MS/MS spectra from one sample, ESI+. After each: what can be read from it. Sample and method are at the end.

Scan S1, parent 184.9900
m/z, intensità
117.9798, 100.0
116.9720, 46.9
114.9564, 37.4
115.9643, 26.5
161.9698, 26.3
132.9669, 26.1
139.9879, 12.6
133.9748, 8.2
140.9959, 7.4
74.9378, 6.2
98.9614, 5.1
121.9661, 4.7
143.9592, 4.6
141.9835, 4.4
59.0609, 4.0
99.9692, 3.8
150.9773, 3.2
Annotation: Likely inorganic or metal-containing ion. RT = 6.8 min

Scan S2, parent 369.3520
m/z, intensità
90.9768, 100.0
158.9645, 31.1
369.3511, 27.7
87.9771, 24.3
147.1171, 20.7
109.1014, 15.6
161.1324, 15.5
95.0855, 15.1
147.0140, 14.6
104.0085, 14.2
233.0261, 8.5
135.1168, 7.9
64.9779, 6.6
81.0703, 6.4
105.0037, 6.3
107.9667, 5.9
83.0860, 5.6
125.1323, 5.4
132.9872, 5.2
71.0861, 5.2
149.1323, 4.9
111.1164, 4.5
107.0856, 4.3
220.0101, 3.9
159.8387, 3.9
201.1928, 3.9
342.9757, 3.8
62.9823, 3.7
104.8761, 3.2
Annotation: Composition C27H45+; not identified further. A better scan would help confirm this. Much of the strong signal is not assigned to this ion. RT = 6.8 min

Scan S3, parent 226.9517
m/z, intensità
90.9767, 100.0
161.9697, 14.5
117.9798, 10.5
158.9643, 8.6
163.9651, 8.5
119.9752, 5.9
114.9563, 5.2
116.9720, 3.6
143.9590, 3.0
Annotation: Likely inorganic or metal-containing ion. RT = 6.8 min

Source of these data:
Source: Homo sapiens
Acquired on: Q Exactive
Method: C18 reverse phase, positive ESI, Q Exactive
Extract: ethanol-water (9:1)
Time: day 3
Material: oral cavity swab
